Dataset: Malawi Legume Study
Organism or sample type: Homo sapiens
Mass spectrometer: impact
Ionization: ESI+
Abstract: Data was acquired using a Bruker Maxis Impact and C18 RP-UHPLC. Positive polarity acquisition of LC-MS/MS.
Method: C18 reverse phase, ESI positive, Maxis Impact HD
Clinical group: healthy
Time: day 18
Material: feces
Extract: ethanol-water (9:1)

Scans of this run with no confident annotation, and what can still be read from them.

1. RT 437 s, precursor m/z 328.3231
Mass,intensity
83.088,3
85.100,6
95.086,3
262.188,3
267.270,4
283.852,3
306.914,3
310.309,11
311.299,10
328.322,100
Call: [M+H]+ of C20H41NO2; a weak lead is NAE 18:0, CCCCCCCCCCCCCCCCCC(=O)NCCO or something close to it.

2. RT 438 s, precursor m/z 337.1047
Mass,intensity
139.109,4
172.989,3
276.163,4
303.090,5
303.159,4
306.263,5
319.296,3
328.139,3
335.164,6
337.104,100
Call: Tentative composition C18H18NaO5+. Another ion of the same compound would help confirm this.

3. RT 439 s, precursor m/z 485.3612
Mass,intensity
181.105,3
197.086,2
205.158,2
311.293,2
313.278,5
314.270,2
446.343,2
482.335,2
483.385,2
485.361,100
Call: Tentative composition C31H49O4+. This scan alone may not settle the call.

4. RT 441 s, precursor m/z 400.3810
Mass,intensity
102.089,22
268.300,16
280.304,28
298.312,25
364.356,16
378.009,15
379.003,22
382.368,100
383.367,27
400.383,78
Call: Probably Cer 24:0;O2, C24H49NO3, as [M+H]+.

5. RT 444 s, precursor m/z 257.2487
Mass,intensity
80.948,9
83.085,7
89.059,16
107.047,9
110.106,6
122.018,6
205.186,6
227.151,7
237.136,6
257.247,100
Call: Low-mass fragments fit 89.059 C4H9O2+, 83.085 C6H11+. Formula: undetermined. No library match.

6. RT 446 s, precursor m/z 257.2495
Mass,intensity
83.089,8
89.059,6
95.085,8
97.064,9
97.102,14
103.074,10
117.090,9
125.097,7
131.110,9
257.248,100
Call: Tentative composition C16H33O2+.

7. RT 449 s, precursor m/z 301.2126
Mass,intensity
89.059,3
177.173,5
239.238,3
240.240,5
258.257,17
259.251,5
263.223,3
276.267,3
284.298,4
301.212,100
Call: Tentative composition C18H30NaO2+. Another ion of the same compound would help confirm this.

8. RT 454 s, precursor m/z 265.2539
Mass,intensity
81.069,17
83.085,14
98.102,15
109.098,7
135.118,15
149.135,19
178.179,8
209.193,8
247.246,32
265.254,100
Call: Composition C18H33O+; not identified further.

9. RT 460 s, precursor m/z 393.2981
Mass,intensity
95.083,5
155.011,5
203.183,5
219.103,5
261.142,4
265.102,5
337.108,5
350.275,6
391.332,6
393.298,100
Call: Tentative composition C24H41O4+. This scan alone may not settle the call.

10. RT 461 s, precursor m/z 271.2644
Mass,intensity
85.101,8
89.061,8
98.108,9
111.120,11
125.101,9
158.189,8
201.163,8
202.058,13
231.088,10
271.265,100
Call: Tentative composition C17H35O2+.

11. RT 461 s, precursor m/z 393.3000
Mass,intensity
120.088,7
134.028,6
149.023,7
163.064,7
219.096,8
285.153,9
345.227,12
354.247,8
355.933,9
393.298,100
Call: Tentative composition C24H41O4+. This scan alone may not settle the call.

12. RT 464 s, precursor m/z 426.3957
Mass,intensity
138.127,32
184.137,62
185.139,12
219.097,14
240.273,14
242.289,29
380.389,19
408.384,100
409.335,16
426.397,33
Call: Tentative composition C26H52NO3+. Confidence 0.80.
Fragment ions: 138.127 C9H16N+ | 380.389 C25H50NO+ (loss of CH2O2) | 408.384 C26H50NO2+ (loss of H2O) | 426.397 precursor

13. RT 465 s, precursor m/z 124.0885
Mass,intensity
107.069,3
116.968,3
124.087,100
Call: Tentative composition C6H10N3+. This scan alone may not settle the call.

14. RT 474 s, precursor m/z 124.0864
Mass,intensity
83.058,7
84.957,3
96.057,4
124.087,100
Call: Tentative composition C6H10N3+.

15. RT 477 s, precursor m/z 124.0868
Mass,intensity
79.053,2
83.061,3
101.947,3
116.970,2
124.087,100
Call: Tentative composition C6H10N3+.

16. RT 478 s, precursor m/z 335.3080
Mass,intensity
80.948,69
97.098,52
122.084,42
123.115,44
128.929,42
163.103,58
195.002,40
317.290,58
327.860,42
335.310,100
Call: Tentative composition C21H39N2O+. This scan alone may not settle the call. Much of the strong signal is not assigned to this ion.

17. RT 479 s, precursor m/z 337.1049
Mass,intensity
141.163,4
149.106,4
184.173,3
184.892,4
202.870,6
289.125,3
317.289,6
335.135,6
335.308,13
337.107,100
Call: Tentative composition C18H18NaO5+. This scan alone may not settle the call.

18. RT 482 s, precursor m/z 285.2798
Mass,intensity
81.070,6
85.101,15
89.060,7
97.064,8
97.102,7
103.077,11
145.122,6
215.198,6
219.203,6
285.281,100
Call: Composition C18H37O2+; not identified further.

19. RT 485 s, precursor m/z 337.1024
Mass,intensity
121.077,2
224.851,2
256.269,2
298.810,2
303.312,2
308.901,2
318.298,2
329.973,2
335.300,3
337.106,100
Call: Tentative composition C18H18NaO5+. This scan alone may not settle the call.

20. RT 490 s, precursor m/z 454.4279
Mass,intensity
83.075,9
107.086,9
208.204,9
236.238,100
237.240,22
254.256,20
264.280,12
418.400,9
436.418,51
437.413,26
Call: Tentatively the lipid Cer 28:1;O2 (C28H55NO3, [M+H]+). Confidence 0.58.
Fragment ions: 107.086 C8H11+ | 208.204 C14H26N+ | 236.238 C16H30N+ | 418.400 C28H52NO+ (loss of 2 H2O) | 436.418 C28H54NO2+ (loss of H2O)

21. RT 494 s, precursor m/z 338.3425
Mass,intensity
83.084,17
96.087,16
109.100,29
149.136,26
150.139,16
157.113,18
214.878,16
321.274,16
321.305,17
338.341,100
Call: Tentative composition C22H44NO+.

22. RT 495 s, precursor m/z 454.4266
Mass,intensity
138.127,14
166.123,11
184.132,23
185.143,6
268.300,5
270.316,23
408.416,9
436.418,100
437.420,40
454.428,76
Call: [M+H]+ of C28H55NO3; a weak lead is 10-(octadecylamino)-10-oxodecanoic acid, CCCCCCCCCCCCCCCCCCNC(=O)CCCCCCCCC(=O)O or something close to it. Class: Fatty Acyls. Confidence 0.64.
Fragment ions: 138.127 C9H16N+ | 166.123 C10H16NO+ | 184.132 C10H18NO2+ | 268.300 C18H38N+ | 270.316 C18H40N+ | 436.418 C28H54NO2+ (loss of H2O) | 454.428 precursor
Structure candidates for C28H55NO3 [M+H]+, most likely first: 10-(octadecylamino)-10-oxodecanoic acid, CCCCCCCCCCCCCCCCCCNC(=O)CCCCCCCCC(=O)O (64%) | not listed (36%)

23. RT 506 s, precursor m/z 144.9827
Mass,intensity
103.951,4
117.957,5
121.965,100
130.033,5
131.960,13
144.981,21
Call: Reads as inorganic or metal-containing ion. Confidence 0.80.

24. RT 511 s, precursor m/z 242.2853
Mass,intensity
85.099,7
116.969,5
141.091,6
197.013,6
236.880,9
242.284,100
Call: Tentative composition C16H36N+.

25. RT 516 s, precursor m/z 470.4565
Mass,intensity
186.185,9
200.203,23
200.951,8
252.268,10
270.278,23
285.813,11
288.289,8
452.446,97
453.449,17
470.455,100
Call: Probably Cer 29:0;O2, C29H59NO3, as [M+H]+. Confidence 0.74.
Fragment ions: 186.185 C11H24NO+ | 252.268 C17H34N+ | 270.278 C17H36NO+ | 288.289 C17H38NO2+ | 452.446 C29H58NO2+ (loss of H2O) | 470.455 precursor

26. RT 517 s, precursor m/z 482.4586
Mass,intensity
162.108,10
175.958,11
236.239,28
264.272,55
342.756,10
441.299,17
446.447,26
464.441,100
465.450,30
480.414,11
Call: Tentative composition C30H60NO3+. Another ion of the same compound would help confirm this.

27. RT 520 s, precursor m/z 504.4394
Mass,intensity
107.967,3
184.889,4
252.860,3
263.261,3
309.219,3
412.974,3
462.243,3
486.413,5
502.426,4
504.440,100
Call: Composition C30H59NNaO3+; not identified further. Another ion of the same compound would help confirm this.

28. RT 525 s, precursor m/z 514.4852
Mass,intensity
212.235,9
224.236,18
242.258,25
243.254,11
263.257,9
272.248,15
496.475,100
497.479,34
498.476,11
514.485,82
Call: Likely formula C31H63NO4 ([M+H]+, ion C31H64NO4+). Confidence 0.77.
Fragment ions: 224.236 C15H30N+ | 496.475 C31H62NO3+ (loss of H2O) | 514.485 precursor

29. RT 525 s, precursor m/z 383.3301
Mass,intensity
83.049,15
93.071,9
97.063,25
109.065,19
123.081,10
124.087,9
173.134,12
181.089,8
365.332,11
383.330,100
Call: Tentative composition C27H43O+. This scan alone may not settle the call.

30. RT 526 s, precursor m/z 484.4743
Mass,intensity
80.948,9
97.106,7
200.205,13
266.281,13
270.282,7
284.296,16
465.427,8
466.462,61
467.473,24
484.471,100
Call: Likely formula C30H61NO3 ([M+H]+, ion C30H62NO3+). Class: Sphingolipids. Confidence 0.82.
Fragment ions: 270.282 C17H36NO+ | 284.296 C18H38NO+ | 466.462 C30H60NO2+ (loss of H2O) | 484.471 precursor

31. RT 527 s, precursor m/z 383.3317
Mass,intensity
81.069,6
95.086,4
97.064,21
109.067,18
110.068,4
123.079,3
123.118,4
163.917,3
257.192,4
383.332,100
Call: Tentative composition C27H43O+. Confidence 0.79.
Fragment ions: 81.069 C6H9+ | 95.086 C7H11+ | 97.064 C6H9O+ | 123.079 C8H11O+ | 123.118 C9H15+ | 257.192 C18H25O+ | 383.332 precursor
Structure candidates for C27H42O [M+H]+, most likely first: CCCCC=CC(C)C1CCC2C3CCC4=CC(=O)CCC4(C)C3CCC12C (14%) | CC(=CCCC(C)C)C1CCC2C3CCC4=CC(=O)CCC4(C)C3CCC12C (13%) | CCC(C)C=CC(C)C1CCC2C3CCC4=CC(=O)CCC4(C)C3CCC12C (11%) | C=C(CCCC(C)C)C1CCC2C3CCC4=CC(=O)CCC4(C)C3CCC12C (8%) | C=C(C)CCCC(C)C1CCC2C3CCC4=CC(=O)CCC4(C)C3CCC12C (5%) | not listed (49%)

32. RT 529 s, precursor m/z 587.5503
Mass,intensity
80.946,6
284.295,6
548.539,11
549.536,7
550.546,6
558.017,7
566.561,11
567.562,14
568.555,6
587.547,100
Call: Tentative composition C36H72N2NaO2+. Another ion of the same compound would help confirm this.

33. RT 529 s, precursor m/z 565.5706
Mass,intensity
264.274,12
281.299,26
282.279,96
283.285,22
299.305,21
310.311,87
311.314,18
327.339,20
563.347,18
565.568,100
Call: [M+H]+ of C36H72N2O2; a weak lead is N-[2-(hexadecanoylamino)ethyl]octadecanamide, CCCCCCCCCCCCCCCCCC(=O)NCCNC(=O)CCCCCCCCCCCCCCC or something close to it. This scan alone may not settle the call. Confidence 0.69.
Fragment ions: 282.279 C18H36NO+ | 299.305 C18H39N2O+ | 310.311 C20H40NO+ | 327.339 C20H43N2O+ | 565.568 precursor
Structure candidates for C36H72N2O2 [M+H]+, most likely first: N-[2-(hexadecanoylamino)ethyl]octadecanamide, CCCCCCCCCCCCCCCCCC(=O)NCCNC(=O)CCCCCCCCCCCCCCC (69%) | not listed (31%)

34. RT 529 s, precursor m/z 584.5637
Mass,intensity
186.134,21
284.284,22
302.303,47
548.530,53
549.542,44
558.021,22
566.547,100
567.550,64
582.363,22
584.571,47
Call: Composition C36H74NO4+; not identified further. Much of the strong signal is not assigned to this ion.
